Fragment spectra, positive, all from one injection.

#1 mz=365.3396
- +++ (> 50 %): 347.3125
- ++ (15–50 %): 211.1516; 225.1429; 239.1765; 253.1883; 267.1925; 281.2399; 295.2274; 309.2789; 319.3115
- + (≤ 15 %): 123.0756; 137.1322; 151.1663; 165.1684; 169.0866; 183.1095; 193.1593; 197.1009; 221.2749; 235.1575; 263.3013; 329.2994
Composition C24H45O2+; not identified further. This scan alone may not settle the call. Much of the strong signal is not assigned to this ion. tR 2131 s.

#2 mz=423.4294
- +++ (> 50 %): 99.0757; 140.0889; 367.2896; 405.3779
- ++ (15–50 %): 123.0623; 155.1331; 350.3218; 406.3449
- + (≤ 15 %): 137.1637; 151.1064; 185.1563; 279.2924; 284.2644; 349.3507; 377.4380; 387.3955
Tentative composition C27H55N2O+. This scan alone may not settle the call. Much of the strong signal is not assigned to this ion. tR 2163 s.

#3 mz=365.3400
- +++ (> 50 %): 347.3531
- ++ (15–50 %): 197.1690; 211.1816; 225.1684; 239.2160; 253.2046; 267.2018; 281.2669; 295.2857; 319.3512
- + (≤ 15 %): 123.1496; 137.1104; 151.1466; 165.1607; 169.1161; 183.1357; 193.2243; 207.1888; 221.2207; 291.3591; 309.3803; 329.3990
Composition C24H45O2+; not identified further. This scan alone may not settle the call. Much of the strong signal is not assigned to this ion. tR 2200 s.

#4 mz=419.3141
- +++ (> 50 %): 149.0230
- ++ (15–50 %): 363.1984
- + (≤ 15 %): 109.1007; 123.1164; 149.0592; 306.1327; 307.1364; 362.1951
C26H43O4+; most likely C26H42O4 as [M+H]+. No structure assigned. Likely class: Benzene and substituted derivatives. Confidence 0.83. tR 2223 s.
Ranked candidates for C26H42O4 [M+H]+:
- 2-(16-methylheptadecoxycarbonyl)benzoic acid, CC(C)CCCCCCCCCCCCCCCOC(=O)c1ccccc1C(=O)O 6%
- Diisononyl phthalate, CC(C)CCCCCCOC(=O)c1ccccc1C(=O)OCCCCCCC(C)C 4%
- 2-octadecoxycarbonylbenzoic acid, CCCCCCCCCCCCCCCCCCOC(=O)c1ccccc1C(=O)O 3%
- none of these 87%
Peaks:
- m/z 109.1007 C8H13+
- m/z 123.1164 C9H15+
- m/z 149.0230 C8H5O3+
- m/z 149.0592 C9H9O2+

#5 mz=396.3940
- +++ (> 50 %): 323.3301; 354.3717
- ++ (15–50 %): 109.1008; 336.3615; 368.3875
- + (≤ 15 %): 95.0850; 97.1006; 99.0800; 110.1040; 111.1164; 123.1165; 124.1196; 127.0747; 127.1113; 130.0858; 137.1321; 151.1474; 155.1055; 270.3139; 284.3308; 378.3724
Low-mass fragments fit 151.1474 C11H19+, 137.1321 C10H17+, 123.1165 C9H15+, 111.1164 C8H15+, 109.1008 C8H13+, 97.1006 C7H13+, 95.0850 C7H11+. Candidate ion formulas, none certain: C24H50N3O+, score 0.19. tR 2190 s.

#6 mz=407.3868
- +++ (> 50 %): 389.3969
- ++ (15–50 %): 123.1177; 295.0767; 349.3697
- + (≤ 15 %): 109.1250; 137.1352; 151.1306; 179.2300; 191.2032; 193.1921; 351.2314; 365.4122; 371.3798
Composition C27H51O2+; not identified further. This scan alone may not settle the call. Much of the strong signal is not assigned to this ion. tR 2052 s.

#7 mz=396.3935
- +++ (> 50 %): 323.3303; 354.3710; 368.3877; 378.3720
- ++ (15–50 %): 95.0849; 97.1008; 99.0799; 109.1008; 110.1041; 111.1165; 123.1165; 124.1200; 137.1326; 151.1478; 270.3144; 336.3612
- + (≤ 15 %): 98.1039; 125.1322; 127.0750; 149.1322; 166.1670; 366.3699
Low-mass fragments fit 151.1478 C11H19+, 149.1322 C11H17+, 137.1326 C10H17+, 125.1322 C9H17+, 123.1165 C9H15+, 111.1165 C8H15+, 109.1008 C8H13+, 97.1008 C7H13+, 95.0849 C7H11+. Candidate ion formulas, none certain: C24H50N3O+, score 0.12. tR 2127 s.

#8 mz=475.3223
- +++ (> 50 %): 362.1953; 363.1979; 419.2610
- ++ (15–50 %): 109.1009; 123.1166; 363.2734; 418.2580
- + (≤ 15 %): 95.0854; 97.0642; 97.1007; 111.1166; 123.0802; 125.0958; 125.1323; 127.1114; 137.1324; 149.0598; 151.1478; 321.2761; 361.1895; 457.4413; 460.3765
Losses from the precursor: C4H8 to 419.2610. Low-mass fragments fit 151.1478 C11H19+, 137.1324 C10H17+, 125.1323 C9H17+, 123.1166 C9H15+, 111.1166 C8H15+, 109.1009 C8H13+, 97.1007 C7H13+, 95.0854 C7H11+. tR 2080 s.

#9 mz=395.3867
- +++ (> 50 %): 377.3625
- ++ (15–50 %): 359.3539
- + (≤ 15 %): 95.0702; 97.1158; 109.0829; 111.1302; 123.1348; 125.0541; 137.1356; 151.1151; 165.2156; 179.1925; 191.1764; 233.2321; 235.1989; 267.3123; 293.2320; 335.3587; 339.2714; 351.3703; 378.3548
Composition C26H51O2+; not identified further. This scan alone may not settle the call. Much of the strong signal is not assigned to this ion. tR 2056 s.

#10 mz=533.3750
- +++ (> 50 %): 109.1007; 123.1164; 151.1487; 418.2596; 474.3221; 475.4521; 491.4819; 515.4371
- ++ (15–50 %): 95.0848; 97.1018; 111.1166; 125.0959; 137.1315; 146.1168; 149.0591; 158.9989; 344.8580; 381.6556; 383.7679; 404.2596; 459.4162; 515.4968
Low-mass fragments fit 151.1487 C11H19+, 137.1315 C10H17+, 123.1164 C9H15+, 111.1166 C8H15+, 109.1007 C8H13+, 97.1018 C7H13+, 95.0848 C7H11+. tR 2096 s.

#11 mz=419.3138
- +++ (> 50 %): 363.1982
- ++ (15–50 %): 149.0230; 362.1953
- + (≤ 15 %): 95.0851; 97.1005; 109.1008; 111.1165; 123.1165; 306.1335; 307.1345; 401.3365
C26H43O4+; most likely C26H42O4 as [M+H]+. No structure assigned. tR 2105 s.

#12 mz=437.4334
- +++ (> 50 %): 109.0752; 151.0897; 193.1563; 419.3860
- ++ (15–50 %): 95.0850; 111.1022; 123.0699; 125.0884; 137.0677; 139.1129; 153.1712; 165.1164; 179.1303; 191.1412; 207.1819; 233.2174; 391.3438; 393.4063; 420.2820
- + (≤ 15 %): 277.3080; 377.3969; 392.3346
Composition C29H57O2+; not identified further. This scan alone may not settle the call. Much of the strong signal is not assigned to this ion. tR 2179 s.

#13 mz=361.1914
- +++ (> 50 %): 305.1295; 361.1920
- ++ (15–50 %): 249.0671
Tentative composition C21H30O3P+. Likely class: Benzene and substituted derivatives. Confidence 0.63. tR 2175 s.
Ranked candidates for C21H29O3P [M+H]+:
- CC(C)(C)c1ccc(OP(C)(=O)Oc2ccc(C(C)(C)C)cc2)cc1 10%
- CC(C)(C)c1ccccc1OP(C)(=O)Oc1ccccc1C(C)(C)C (in silico) 3%
- none of these 87%
Peaks:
- m/z 249.0671 C13H14O3P+
- m/z 305.1295 C17H22O3P+ loss of C4H8
- m/z 361.1920 precursor

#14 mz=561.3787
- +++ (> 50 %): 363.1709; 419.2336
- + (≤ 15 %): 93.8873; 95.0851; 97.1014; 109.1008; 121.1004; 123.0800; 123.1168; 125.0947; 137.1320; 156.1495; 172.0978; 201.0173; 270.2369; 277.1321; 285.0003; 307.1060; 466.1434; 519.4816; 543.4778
Low-mass fragments fit 137.1320 C10H17+, 123.1168 C9H15+, 121.1004 C9H13+, 109.1008 C8H13+, 97.1014 C7H13+, 95.0851 C7H11+. tR 2042 s.

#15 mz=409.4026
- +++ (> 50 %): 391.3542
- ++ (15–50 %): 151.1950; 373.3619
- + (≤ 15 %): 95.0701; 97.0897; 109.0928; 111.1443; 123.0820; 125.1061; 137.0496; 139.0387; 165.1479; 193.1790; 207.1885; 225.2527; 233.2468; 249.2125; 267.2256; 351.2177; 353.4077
Composition C27H53O2+; not identified further. This scan alone may not settle the call. Much of the strong signal is not assigned to this ion. tR 2167 s.

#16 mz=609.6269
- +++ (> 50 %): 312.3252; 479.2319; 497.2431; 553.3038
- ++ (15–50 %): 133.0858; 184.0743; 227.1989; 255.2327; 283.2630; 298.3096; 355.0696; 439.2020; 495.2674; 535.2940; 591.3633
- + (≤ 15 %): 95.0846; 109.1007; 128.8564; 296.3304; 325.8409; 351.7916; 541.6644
Low-mass fragments fit 133.0858 C6H13O3+, 109.1007 C8H13+, 95.0846 C7H11+. tR 2099 s.

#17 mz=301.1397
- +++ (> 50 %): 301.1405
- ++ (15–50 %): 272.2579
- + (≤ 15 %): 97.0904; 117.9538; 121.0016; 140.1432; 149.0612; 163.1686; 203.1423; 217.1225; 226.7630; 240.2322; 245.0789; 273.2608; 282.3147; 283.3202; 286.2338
Tentative composition C16H22NaO4+. tR 2220 s.

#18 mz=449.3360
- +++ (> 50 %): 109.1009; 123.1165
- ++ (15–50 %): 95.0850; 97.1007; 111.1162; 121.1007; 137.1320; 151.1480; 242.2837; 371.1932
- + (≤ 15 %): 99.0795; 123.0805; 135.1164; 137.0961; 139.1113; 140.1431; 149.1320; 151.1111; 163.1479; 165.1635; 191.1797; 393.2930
Candidate ion formulas, none certain: C26H45N2O4+, score 0.70. Top candidate: [M+H]+ of C26H44N2O4. Assuming C26H45N2O4+: peaks explained: 242.2837 C16H36N+, 191.1797 C14H23+, 165.1635 C12H21+, 163.1479 C12H19+, 151.1480 C11H19+, 151.1111 C10H15O+, 149.1320 C11H17+, 140.1431 C9H18N+, 139.1113 C9H15O+, 137.1320 C10H17+, 137.0961 C9H13O+, 135.1164 C10H15+, 123.1165 C9H15+, 123.0805 C8H11O+, 121.1007 C9H13+, 111.1162 C8H15+, 109.1009 C8H13+, 99.0795 C6H11O+, 97.1007 C7H13+, 95.0850 C7H11+. tR 2186 s.

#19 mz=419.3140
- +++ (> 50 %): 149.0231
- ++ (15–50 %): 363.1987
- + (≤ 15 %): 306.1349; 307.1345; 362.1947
C26H43O4+; most likely C26H42O4 as [M+H]+. No structure assigned. Likely class: Benzene and substituted derivatives. Confidence 0.83. tR 2161 s.
Ranked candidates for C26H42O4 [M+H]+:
- 2-(16-methylheptadecoxycarbonyl)benzoic acid, CC(C)CCCCCCCCCCCCCCCOC(=O)c1ccccc1C(=O)O 6%
- Diisononyl phthalate, CC(C)CCCCCCOC(=O)c1ccccc1C(=O)OCCCCCCC(C)C 4%
- 2-octadecoxycarbonylbenzoic acid, CCCCCCCCCCCCCCCCCCOC(=O)c1ccccc1C(=O)O 3%
- none of these 87%
Peaks:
- m/z 149.0231 C8H5O3+

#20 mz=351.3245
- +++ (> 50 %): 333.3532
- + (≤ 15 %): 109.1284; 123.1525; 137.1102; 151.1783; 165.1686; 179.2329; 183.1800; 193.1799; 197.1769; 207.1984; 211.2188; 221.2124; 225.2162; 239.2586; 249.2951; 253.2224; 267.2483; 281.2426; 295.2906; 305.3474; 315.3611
Composition C23H43O2+; not identified further. This scan alone may not settle the call. Much of the strong signal is not assigned to this ion. tR 2064 s.

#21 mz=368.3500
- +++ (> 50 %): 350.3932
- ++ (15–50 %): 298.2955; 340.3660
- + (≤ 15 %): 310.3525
Tentative composition C23H46NO2+. This scan alone may not settle the call. Much of the strong signal is not assigned to this ion. tR 2049 s.

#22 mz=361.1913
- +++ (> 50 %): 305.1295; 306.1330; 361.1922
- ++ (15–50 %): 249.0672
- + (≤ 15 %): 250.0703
Tentative composition C21H30O3P+. Confidence 0.67. tR 2137 s.
Ranked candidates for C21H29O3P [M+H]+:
- CC(C)(C)c1ccc(OP(C)(=O)Oc2ccc(C(C)(C)C)cc2)cc1 8%
- CC(C)(C)c1ccccc1OP(C)(=O)Oc1ccccc1C(C)(C)C (in silico) 4%
- COP(Oc1ccc(C(C)(C)C)cc1)Oc1ccc(C(C)(C)C)cc1 (in silico) 3%
- none of these 85%
Peaks:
- m/z 249.0672 C13H14O3P+
- m/z 305.1295 C17H22O3P+ loss of C4H8
- m/z 361.1922 precursor

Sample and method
Organism or sample type: Homo sapiens
MS platform: LTQ Orbitrap Velos
Sample: material: primary human microvascular endothelial cells; method: lipidomics, positive mode, HSS T3 column, LTQ Orbitrap Velos; extract: MPLEx chloroform phase (lipids); time: 0 h; treatment: mock infection
Title: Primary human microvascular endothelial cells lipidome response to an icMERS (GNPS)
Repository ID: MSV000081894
